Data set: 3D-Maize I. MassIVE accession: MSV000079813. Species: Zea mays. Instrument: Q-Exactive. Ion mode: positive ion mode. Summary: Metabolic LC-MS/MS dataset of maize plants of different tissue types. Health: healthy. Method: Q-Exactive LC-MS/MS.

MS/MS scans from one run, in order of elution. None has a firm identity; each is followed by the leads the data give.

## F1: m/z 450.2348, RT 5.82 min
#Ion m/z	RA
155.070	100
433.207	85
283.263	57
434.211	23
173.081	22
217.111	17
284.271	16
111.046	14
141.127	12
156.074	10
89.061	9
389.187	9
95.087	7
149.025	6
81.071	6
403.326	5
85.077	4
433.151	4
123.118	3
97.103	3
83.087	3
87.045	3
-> Best ion formula, uncertain: C20H36NO10+. A better scan would help confirm this.

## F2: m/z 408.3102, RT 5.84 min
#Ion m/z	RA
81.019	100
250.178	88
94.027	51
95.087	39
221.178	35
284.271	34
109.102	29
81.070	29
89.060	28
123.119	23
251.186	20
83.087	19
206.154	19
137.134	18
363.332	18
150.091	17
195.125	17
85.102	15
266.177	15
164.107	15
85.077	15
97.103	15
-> Best ion formula, uncertain: C24H42NO4+. Estimated probability 0.82.
Assigned peaks: 81.019: CH5O4+; 81.070: C6H9+; 85.102: C6H13+; 109.102: C8H13+; 150.091: C9H12NO+; 164.107: C10H14NO+; 195.125: C11H17NO2+•; 206.154: C13H20NO+; 221.178: C14H23NO+•

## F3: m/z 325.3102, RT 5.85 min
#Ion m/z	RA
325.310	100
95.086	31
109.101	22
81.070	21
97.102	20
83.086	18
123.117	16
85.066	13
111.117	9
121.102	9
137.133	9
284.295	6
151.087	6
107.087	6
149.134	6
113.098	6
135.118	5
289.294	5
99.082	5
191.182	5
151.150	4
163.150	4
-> Likely formula C21H40O2 ([M+H]+, ion C21H41O2+). Estimated probability 0.75.
Assigned peaks: 81.070: C6H9+; 83.086: C6H11+; 95.086: C7H11+; 97.102: C7H13+; 109.101: C8H13+; 111.117: C8H15+; 121.102: C9H13+; 123.117: C9H15+; 137.133: C10H17+; 325.310: precursor

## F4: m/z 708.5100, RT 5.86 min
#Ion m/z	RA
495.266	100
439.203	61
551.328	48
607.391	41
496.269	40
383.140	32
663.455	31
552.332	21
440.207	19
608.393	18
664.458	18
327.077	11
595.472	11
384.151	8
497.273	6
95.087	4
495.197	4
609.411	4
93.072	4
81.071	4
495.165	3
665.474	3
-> Losses from the precursor: C2H7N to 663.455. Candidate ion formulas, none certain: C46H66N3O3+ (61% of fragment height). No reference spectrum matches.

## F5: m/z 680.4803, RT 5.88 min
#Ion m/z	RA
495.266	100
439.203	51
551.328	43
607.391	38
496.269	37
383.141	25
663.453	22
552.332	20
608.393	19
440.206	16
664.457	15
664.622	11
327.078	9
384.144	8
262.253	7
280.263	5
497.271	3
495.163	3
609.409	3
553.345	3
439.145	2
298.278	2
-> Composition C42H67NO4P+; not identified further.

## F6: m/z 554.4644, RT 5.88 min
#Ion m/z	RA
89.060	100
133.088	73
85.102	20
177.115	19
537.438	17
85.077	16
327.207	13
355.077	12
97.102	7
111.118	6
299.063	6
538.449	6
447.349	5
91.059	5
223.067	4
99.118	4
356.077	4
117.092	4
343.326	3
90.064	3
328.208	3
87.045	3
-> Best ion formula, uncertain: C29H64NO8+. A better scan would help confirm this. Estimated probability 0.66.
Assigned peaks: 85.102: C6H13+; 97.102: C7H13+; 111.118: C8H15+; 537.438: C29H61O8+
Chance of each structure for C29H60O8 [M+NH4]+: CCCCCCCCCCCCCCCOCCOCCOCCOCCOCCOCCOCCO: 0.26; CC(C)CCCC(C)CCCC(C)CCOCCOCCOCCOCCOCCOCCOCCO: 0.03; not listed: 0.71

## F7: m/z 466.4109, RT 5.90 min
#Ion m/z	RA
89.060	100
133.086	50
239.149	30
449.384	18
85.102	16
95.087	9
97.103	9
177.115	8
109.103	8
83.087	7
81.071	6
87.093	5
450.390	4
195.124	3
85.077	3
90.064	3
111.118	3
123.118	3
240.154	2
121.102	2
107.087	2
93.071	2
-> Tentatively CCCCCCCCCCCCCCCOCCOCCOCCOCCOCCO or a related isomer (C25H52O6, [M+NH4]+). Likely class: Organooxygen compounds. Estimated probability 0.52.
Assigned peaks: 81.071: C6H9+; 85.102: C6H13+; 95.087: C7H11+; 239.149: C10H23O6+; 449.384: C25H53O6+
Chance of each structure for C25H52O6 [M+NH4]+: CCCCCCCCCCCCCCCOCCOCCOCCOCCOCCO: 0.52; not listed: 0.48

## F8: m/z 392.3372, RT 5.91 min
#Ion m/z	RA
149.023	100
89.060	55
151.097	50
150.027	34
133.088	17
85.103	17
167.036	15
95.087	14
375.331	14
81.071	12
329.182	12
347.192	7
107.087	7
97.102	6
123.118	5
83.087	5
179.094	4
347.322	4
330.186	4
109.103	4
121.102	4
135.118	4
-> Small ions: 149.023 C8H5O3+, 123.118 C9H15+, 89.060 C4H9O2+. Commonly read as 149.023 (phthalate), 89.060 (polyethylene glycol unit), though other structures fit. Formula: undetermined. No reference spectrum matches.
